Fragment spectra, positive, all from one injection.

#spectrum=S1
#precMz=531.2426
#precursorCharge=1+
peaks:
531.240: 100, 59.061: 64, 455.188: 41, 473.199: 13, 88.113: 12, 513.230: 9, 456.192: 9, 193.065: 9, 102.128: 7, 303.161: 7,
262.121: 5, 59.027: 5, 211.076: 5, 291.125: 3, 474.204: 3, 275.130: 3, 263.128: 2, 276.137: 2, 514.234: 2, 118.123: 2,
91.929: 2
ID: Ion C33H31N4O3+, likely [M+H]+ of C33H30N4O3; structure open. RT = 1.9 min.
Assigned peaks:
531.240: C33H31N4O3+ precursor
513.230: C33H29N4O2+ (H2O lost)
473.199: C30H25N4O2+ (C3H6O lost)
455.188: C30H23N4O+ (C3H8O2 lost)
303.161: C19H19N4+
291.125: C17H15N4O+
275.130: C17H15N4+
262.121: C13H16N3O3+
211.076: C14H11O2+
193.065: C14H9O+
102.128: C6H16N+
88.113: C5H14N+
59.061: C2H7N2+
Chance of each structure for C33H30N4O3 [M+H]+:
CCC(O)c1nc2c(C)cc(-c3nc4ccccc4n3C)cc2n1Cc1ccc(-c2ccccc2C(=O)O)cc1 (in silico) 12%
CCC(O)c1nc2cc(-c3nc4ccccc4n3C)cc(C)c2n1Cc1ccc(-c2ccccc2C(=O)O)cc1 (in silico) 5%
not listed 83%

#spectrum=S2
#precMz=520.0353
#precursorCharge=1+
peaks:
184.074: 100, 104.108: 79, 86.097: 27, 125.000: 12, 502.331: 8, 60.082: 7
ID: Fragments with one fitting formula: 104.108 C5H14NO+, 86.097 C5H12N+, 60.082 C3H10N+. Often a marker: 104.108 (choline); isomers are possible. RT = 3.3 min

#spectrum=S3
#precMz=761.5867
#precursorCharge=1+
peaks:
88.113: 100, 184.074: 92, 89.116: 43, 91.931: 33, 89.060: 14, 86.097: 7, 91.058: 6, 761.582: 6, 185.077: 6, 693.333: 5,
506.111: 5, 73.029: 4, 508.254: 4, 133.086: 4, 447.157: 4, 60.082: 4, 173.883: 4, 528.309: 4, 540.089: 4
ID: Probably PC 34:1, C42H82NO8P, as [M+H]+. What was isolated is the M+1 isotope of that ion. RT = 4.4 min

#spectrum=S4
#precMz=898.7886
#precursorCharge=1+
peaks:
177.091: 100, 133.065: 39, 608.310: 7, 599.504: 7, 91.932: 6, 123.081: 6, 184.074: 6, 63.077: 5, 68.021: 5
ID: Ion C57H104NO6+, likely [M+NH4]+ of C57H100O6; structure open. Likely class: Glycerolipids. RT = 4.4 min.
Assigned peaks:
599.504: C39H67O4+
177.091: C11H13O2+
133.065: C9H9O+
123.081: C8H11O+

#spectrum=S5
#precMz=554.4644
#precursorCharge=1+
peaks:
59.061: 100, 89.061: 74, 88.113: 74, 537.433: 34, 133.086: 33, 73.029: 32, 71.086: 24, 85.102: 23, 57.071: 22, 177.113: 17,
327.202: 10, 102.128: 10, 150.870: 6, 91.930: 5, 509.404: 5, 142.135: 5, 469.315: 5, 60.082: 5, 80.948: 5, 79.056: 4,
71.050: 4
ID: Ion formula probably C29H64NO8+. This scan alone may not settle the call. RT = 5.5 min.
Assigned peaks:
509.404: C27H57O8+ (C2H7N lost)
327.202: C14H31O8+
85.102: C6H13+
73.029: C3H5O2+
71.086: C5H11+
71.050: C4H7O+
57.071: C4H9+

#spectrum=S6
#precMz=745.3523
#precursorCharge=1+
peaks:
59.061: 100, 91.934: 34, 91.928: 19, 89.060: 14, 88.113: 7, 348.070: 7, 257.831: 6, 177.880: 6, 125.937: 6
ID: Fragments with one fitting formula: 89.060 C4H9O2+, 88.113 C5H14N+, 59.061 C2H7N2+. RT = 6.3 min

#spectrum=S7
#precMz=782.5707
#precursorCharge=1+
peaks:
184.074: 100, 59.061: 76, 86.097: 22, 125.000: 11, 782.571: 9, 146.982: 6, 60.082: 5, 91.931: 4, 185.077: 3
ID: Ion formula probably C44H81NO8P+. RT = 6.6 min.
Assigned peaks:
782.571: C44H81NO8P+ precursor
125.000: C2H6O4P+
86.097: C5H12N+
60.082: C3H10N+

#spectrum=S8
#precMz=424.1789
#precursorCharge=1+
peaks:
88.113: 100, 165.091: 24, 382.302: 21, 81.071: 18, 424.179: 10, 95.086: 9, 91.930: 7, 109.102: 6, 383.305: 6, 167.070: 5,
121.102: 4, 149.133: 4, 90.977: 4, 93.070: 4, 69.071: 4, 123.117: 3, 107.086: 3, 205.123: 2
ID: Fragments with one fitting formula: 109.102 C8H13+, 95.086 C7H11+, 88.113 C5H14N+, 81.071 C6H9+. Ranked ion formulas (unconfirmed): C17H30NO11+ (score 0.09, explains 77%). RT = 6.6 min

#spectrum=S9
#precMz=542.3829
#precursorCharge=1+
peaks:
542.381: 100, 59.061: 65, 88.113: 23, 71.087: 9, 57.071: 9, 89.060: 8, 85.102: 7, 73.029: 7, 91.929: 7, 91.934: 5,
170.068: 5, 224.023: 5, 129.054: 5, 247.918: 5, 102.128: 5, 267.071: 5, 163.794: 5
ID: Ion formula probably C26H57NO8P+. Another ion of the same compound would help confirm this. RT = 7.5 min

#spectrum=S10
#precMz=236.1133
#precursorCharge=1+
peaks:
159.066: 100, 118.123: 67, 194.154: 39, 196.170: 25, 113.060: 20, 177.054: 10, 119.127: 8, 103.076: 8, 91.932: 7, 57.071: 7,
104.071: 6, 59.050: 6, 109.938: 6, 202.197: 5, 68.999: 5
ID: Ion formula probably C9H18NO6+. RT = 8.9 min.
Assigned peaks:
159.066: C7H11O4+ (C2H7NO2 lost)
113.060: C6H9O2+
103.076: C5H11O2+
59.050: C3H7O+
57.071: C4H9+

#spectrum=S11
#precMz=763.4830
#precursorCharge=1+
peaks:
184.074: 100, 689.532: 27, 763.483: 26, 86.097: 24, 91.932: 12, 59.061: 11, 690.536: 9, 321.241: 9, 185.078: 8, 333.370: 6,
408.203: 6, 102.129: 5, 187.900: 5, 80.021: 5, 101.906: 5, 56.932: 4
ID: Fragments with one fitting formula: 102.129 C6H16N+, 86.097 C5H12N+, 59.061 C2H7N2+. RT = 10.5 min

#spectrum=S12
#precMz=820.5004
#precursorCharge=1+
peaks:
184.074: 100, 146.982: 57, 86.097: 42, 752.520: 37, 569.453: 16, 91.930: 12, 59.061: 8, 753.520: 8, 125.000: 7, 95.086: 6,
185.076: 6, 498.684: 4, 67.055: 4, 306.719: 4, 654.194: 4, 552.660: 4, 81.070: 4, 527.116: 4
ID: Fragments with one fitting formula: 95.086 C7H11+, 86.097 C5H12N+, 59.061 C2H7N2+. RT = 10.9 min

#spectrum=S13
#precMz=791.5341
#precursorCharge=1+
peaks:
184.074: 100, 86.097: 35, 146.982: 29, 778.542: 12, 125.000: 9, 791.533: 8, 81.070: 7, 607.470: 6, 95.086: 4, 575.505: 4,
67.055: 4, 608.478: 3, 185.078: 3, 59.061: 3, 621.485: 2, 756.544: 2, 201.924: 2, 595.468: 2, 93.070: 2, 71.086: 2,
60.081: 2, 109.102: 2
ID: Fragments with one fitting formula: 86.097 C5H12N+, 81.070 C6H9+. RT = 11.6 min

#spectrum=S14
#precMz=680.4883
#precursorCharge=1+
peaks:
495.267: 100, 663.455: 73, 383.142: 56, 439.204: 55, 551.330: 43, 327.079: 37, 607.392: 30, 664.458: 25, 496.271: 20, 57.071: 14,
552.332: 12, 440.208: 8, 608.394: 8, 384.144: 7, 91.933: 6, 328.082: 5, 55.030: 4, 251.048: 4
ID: Fragments with one fitting formula: 57.071 C4H9+. Ranked ion formulas (unconfirmed): C42H66NO6+ (score 0.28, explains 84%). RT = 13.0 min

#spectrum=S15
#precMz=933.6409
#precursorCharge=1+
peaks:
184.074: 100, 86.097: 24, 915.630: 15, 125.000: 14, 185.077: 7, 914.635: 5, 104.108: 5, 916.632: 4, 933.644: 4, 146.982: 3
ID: Mass differences fit H2O to 915.630. Fragments with one fitting formula: 86.097 C5H12N+. RT = 13.3 min

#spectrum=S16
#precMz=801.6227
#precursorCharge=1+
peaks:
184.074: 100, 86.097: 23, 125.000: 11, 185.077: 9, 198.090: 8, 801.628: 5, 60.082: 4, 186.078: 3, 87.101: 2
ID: Ion formula probably C45H87NO8P+. RT = 13.6 min

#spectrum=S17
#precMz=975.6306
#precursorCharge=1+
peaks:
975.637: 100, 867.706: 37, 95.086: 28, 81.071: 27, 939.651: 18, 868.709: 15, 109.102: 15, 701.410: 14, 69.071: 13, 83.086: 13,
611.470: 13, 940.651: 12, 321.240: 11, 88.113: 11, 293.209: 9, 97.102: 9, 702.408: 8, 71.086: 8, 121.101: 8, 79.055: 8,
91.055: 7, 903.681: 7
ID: Fragments with one fitting formula: 121.101 C9H13+, 109.102 C8H13+, 97.102 C7H13+, 95.086 C7H11+, 91.055 C7H7+, 88.113 C5H14N+, 83.086 C6H11+, 81.071 C6H9+, 79.055 C6H7+, 71.086 C5H11+, 69.071 C5H9+. Often a marker: 91.055 (benzyl or tropylium); isomers are possible. RT = 14.8 min

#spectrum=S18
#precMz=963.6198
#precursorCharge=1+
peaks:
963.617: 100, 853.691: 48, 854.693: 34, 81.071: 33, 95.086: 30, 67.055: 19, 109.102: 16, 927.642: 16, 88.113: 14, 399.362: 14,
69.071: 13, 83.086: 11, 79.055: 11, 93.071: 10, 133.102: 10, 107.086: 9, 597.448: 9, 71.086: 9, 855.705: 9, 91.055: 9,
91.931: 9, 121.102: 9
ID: Fragments with one fitting formula: 133.102 C10H13+, 121.102 C9H13+, 109.102 C8H13+, 107.086 C8H11+, 95.086 C7H11+, 93.071 C7H9+, 91.055 C7H7+, 88.113 C5H14N+, 83.086 C6H11+, 81.071 C6H9+, 79.055 C6H7+, 71.086 C5H11+, 69.071 C5H9+, 67.055 C5H7+. Often a marker: 91.055 (benzyl or tropylium); isomers are possible. RT = 15.1 min

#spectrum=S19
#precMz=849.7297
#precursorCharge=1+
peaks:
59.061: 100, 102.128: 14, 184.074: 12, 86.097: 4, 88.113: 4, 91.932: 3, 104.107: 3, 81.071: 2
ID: Fragments with one fitting formula: 102.128 C6H16N+, 59.061 C2H7N2+. RT = 15.4 min

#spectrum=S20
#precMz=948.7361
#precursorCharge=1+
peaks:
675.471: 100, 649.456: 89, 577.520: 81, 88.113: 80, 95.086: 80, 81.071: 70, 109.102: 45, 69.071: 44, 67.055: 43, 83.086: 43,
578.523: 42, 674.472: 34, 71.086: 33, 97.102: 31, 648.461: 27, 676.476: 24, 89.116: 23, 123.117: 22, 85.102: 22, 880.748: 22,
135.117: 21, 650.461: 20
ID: Fragments with one fitting formula: 135.117 C10H15+, 123.117 C9H15+, 109.102 C8H13+, 97.102 C7H13+, 95.086 C7H11+, 88.113 C5H14N+, 85.102 C6H13+, 83.086 C6H11+, 81.071 C6H9+, 71.086 C5H11+, 69.071 C5H9+, 67.055 C5H7+. RT = 16.4 min

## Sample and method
Sample origin: Homo sapiens
MS platform: Q-Exactive
Preparation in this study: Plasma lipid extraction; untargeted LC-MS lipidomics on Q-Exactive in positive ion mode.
Clinical group: normal control
Method: positive mode LC-MS, Q-Exactive
Material: plasma
Dataset: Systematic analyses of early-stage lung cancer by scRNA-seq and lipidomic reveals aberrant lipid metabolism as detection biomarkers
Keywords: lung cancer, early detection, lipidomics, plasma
